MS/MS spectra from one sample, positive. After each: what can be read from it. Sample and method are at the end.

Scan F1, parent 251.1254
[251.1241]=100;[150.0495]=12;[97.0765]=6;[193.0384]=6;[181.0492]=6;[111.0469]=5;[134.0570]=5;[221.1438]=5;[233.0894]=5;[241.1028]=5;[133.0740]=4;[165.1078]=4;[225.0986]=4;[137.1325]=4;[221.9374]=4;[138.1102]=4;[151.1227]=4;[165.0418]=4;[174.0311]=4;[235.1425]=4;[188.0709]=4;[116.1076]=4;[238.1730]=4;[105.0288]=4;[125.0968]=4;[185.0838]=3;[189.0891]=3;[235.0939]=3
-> Best ion formula, uncertain: C12H20NaO4+. This scan alone may not settle the call. Observed at 1.9 min.

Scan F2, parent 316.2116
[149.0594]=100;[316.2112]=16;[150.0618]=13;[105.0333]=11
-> Best ion formula, uncertain: C16H30NO5+. This scan alone may not settle the call. (p = 0.87). Observed at 1.9 min.
Assigned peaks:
- 105.0333: C7H5O+
- 149.0594: C9H9O2+
- 316.2112: C16H30NO5+ precursor

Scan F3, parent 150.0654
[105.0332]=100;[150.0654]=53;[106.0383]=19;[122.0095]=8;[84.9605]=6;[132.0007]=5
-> Best ion formula, uncertain: C7H8N3O+. Observed at 2.0 min.

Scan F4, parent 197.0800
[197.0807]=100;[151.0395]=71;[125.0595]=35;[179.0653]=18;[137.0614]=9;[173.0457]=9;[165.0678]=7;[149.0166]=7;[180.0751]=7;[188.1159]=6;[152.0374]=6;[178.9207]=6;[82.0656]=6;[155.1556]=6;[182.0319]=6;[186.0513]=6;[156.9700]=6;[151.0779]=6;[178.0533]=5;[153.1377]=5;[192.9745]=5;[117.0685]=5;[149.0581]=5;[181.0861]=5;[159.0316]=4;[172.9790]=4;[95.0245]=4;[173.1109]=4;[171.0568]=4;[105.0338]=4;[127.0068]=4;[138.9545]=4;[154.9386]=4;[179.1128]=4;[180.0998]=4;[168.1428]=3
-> Likely formula C10H12O4 ([M+H]+, ion C10H13O4+). This scan alone may not settle the call. (p = 0.82). Observed at 2.0 min.
Assigned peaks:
- 105.0338: C7H5O+ (C3H8O3 lost)
- 125.0595: C7H9O2+ (C3H4O2 lost)
- 151.0395: C8H7O3+ (C2H6O lost)
- 197.0807: C10H13O4+ precursor
Ranked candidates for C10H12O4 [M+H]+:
- beta-Hydroxypropiovanillone, COc1cc(C(=O)CCO)ccc1O 0.28
- Ethyl vanillate, CCOC(=O)c1ccc(O)c(OC)c1 0.06
- other 0.66

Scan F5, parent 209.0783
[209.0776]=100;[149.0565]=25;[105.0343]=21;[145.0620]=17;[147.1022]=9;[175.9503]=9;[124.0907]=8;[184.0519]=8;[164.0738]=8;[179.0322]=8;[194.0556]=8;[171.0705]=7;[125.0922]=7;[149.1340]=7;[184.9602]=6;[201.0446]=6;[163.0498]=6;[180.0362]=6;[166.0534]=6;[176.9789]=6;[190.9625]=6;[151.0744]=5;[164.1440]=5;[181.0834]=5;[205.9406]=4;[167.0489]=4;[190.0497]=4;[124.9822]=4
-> Best ion formula, uncertain: C9H14NaO4+. Observed at 2.0 min.

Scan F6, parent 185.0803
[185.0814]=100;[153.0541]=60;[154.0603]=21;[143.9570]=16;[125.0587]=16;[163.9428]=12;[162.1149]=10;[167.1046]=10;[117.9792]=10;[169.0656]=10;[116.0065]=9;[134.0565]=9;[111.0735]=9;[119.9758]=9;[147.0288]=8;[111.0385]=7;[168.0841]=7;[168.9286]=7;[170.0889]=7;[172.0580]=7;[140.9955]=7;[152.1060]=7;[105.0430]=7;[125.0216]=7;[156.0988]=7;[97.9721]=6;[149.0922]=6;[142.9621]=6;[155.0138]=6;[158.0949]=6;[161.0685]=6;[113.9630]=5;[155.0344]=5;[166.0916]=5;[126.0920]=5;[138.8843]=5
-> Best ion formula, uncertain: C9H13O4+. Observed at 2.1 min.

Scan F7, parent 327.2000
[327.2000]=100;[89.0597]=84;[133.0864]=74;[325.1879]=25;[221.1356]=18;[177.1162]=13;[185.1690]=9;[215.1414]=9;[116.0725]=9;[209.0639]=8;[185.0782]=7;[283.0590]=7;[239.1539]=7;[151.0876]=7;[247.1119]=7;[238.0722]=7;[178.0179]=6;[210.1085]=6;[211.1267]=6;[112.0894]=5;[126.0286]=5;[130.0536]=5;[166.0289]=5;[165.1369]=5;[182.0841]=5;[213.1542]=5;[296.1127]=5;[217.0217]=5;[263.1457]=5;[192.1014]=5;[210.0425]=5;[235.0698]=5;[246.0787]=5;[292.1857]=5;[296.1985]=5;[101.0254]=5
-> Tentatively heptaethylene glycol, OCCOCCOCCOCCOCCOCCOCCO (C14H30O8, [M+H]+). (p = 0.58). Observed at 2.1 min.
Assigned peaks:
- 89.0597: C4H9O2+
- 133.0864: C6H13O3+
- 327.2000: C14H31O8+ precursor
Ranked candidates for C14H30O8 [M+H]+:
- heptaethylene glycol, OCCOCCOCCOCCOCCOCCOCCO 0.58
- other 0.42

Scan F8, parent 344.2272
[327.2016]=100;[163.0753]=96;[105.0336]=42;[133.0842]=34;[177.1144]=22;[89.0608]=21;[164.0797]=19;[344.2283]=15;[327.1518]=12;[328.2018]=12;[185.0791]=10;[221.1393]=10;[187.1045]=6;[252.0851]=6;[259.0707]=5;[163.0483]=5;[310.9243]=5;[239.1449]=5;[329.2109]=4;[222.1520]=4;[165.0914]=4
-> Best ion formula, uncertain: C14H34NO8+. This scan alone may not settle the call. (p = 0.86). Observed at 2.1 min.
Assigned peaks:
- 105.0336: C7H5O+
- 163.0753: C10H11O2+
- 165.0914: C10H13O2+
- 177.1144: C11H15NO+•
- 327.2016: C14H31O8+ (NH3 lost)
- 344.2283: C14H34NO8+ precursor

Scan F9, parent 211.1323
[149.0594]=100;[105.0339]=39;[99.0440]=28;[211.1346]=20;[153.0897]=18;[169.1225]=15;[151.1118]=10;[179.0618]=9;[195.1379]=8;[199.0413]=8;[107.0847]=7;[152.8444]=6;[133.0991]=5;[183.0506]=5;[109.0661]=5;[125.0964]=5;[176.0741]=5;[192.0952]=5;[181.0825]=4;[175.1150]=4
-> Likely formula C12H18O3 ([M+H]+, ion C12H19O3+). (p = 0.80). Observed at 2.2 min.
Assigned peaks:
- 99.0440: C5H7O2+
- 105.0339: C7H5O+
- 107.0847: C8H11+
- 125.0964: C8H13O+ (C4H6O2 lost)
- 149.0594: C9H9O2+ (C3H10O lost)
- 151.1118: C10H15O+ (C2H4O2 lost)
- 153.0897: C9H13O2+ (C3H6O lost)
- 169.1225: C10H17O2+ (C2H2O lost)
- 211.1346: C12H19O3+ precursor
Ranked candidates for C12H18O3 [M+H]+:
- CC(=O)C=CC1C2(C)CC(O)CC1(C)O2 0.10
- other 0.90

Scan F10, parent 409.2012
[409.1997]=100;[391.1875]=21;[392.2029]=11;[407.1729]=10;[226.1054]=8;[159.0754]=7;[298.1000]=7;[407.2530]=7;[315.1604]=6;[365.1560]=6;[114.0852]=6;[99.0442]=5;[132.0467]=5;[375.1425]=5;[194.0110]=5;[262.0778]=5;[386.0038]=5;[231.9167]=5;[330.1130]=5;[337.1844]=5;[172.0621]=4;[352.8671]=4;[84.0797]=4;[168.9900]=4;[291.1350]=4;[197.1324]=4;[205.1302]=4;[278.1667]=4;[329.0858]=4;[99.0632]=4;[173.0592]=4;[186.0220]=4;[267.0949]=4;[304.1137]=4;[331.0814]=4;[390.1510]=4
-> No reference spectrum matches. No confident formula. By mass alone: 159.0754 C6H11N2O3+, 99.0442 C5H7O2+. Observed at 2.2 min.

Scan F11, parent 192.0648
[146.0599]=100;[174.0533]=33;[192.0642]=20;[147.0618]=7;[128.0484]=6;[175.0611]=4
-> Tentatively (2-oxo-2,3-dihydro-1H-indol-3-yl)acetic acid, O=C(O)CC1C(O)=Nc2ccccc21 (C10H9NO3, [M+H]+). This scan alone may not settle the call. (p = 0.56). Observed at 2.2 min.
Assigned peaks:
- 128.0484: C9H6N+ (CH2O2 + H2O lost)
- 146.0599: C9H8NO+ (CH2O2 lost)
- 192.0642: C10H10NO3+ precursor
Ranked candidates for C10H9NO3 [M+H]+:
- (2-oxo-2,3-dihydro-1H-indol-3-yl)acetic acid, O=C(O)CC1C(O)=Nc2ccccc21 0.56
- 5-hydroxyindole-3-acetic acid, O=C(O)Cc1c[nH]c2ccc(O)cc12 0.04
- other 0.40

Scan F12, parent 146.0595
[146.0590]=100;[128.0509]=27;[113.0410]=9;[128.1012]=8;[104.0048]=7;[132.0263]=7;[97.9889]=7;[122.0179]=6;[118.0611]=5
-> Composition C9H8NO+; not identified further. This scan alone may not settle the call. Observed at 2.2 min.

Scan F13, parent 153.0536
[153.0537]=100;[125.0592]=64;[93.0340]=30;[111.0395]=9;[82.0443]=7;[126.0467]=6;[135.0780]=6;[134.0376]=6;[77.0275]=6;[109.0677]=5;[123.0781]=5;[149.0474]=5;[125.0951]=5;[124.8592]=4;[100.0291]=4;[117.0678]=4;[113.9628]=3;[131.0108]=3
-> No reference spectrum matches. No confident formula. Precursor loses CO to 125.0592. By mass alone: 125.0592 C7H9O2+. Observed at 2.2 min.

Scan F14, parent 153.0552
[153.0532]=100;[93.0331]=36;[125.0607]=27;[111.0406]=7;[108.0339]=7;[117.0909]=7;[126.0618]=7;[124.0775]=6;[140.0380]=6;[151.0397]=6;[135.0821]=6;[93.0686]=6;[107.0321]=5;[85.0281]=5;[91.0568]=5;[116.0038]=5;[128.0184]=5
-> Composition C8H9O3+; not identified further. This scan alone may not settle the call. Observed at 2.2 min.

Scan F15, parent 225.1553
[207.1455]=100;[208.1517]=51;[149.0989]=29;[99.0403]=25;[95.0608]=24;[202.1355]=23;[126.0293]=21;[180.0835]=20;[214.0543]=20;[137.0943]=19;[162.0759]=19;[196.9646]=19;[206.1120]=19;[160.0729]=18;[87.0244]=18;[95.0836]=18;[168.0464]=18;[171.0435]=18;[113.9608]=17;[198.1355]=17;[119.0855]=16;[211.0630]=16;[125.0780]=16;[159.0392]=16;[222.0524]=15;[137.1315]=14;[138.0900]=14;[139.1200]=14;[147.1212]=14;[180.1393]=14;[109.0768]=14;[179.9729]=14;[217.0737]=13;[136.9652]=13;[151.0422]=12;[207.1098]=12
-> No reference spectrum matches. No confident formula. Precursor loses H2O to 207.1455. Observed at 2.2 min.

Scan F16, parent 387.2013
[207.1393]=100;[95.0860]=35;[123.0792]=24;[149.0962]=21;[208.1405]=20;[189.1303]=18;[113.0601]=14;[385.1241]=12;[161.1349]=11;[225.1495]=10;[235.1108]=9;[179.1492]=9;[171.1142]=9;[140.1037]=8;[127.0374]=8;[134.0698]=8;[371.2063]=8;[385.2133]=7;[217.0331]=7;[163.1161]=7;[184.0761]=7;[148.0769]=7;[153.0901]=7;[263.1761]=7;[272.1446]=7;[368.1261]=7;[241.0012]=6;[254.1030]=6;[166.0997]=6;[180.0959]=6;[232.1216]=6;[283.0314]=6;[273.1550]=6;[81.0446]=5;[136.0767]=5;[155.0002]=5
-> Likely formula C19H30O8 ([M+H]+, ion C19H31O8+). Observed at 2.2 min.

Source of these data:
Source: Homo sapiens
Instrument: maXis
Preparation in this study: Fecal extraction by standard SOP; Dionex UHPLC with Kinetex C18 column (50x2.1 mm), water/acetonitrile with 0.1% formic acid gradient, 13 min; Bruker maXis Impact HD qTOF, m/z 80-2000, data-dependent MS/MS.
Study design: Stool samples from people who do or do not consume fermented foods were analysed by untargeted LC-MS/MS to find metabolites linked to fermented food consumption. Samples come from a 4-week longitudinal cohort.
Material: feces
Study: Danone fermentation study
Keywords: fecal, fermentation, fermented foods
Repository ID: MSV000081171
